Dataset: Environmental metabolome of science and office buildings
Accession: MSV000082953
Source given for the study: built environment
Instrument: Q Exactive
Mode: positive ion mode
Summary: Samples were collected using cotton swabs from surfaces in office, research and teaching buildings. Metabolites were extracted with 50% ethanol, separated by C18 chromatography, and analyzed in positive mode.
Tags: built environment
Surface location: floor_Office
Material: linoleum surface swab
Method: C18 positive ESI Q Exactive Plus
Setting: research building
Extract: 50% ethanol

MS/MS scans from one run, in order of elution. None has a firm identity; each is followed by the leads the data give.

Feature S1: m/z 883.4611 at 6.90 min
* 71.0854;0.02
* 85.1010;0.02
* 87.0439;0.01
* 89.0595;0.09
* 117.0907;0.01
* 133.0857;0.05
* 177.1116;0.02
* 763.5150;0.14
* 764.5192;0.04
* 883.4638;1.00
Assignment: Low-mass fragments fit 133.0857 C6H13O3+, 117.0907 C6H13O2+, 89.0595 C4H9O2+, 87.0439 C4H7O2+, 85.1010 C6H13+, 71.0854 C5H11+. Commonly read as 133.0857 (polyethylene glycol unit), 89.0595 (polyethylene glycol unit), though other structures fit. Formula: undetermined. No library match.

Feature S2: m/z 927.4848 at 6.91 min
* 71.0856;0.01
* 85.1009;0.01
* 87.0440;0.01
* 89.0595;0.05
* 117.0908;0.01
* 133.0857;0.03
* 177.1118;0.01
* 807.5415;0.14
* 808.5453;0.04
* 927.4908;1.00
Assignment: Low-mass fragments fit 133.0857 C6H13O3+, 89.0595 C4H9O2+, 87.0440 C4H7O2+, 71.0856 C5H11+. Commonly read as 133.0857 (polyethylene glycol unit), 89.0595 (polyethylene glycol unit), though other structures fit. Formula: undetermined. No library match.

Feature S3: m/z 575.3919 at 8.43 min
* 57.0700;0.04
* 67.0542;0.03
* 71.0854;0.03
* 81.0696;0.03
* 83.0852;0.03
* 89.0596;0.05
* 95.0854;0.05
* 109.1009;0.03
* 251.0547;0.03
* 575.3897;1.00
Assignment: Low-mass fragments fit 109.1009 C8H13+, 95.0854 C7H11+, 89.0596 C4H9O2+, 83.0852 C6H11+, 81.0696 C6H9+, 71.0854 C5H11+, 67.0542 C5H7+, 57.0700 C4H9+. Commonly read as 89.0596 (polyethylene glycol unit), though other structures fit. Tentative formulas, best first: C34H55O7+, score 0.20. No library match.

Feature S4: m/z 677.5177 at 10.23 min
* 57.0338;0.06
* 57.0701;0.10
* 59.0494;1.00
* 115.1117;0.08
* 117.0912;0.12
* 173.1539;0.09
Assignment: Tentative formulas, best first: C37H73O10+, score 0.59. The first would be C37H72O10 as [M+H]+. If C37H73O10+: fragment formulas: 173.1539 C10H21O2+, 117.0912 C6H13O2+, 115.1117 C7H15O+, 59.0494 C3H7O+, 57.0701 C4H9+, 57.0338 C3H5O+. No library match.

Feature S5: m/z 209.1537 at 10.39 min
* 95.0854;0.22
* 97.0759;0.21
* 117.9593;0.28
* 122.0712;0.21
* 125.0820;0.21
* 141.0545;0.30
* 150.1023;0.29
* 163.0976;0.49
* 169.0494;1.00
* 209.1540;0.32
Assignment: Low-mass fragments fit 150.1023 C8H12N3+, 95.0854 C7H11+. Formula: undetermined. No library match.

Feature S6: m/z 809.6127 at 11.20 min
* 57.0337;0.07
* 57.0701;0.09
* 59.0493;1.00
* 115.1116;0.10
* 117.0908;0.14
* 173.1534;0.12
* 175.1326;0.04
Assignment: Low-mass fragments fit 173.1534 C10H21O2+, 117.0908 C6H13O2+, 115.1116 C7H15O+, 59.0493 C3H7O+, 57.0701 C4H9+, 57.0337 C3H5O+. Formula: undetermined. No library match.

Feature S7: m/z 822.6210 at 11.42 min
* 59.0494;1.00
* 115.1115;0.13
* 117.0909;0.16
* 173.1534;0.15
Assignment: Low-mass fragments fit 173.1534 C10H21O2+, 117.0909 C6H13O2+, 115.1115 C7H15O+, 59.0494 C3H7O+. Formula: undetermined. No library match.
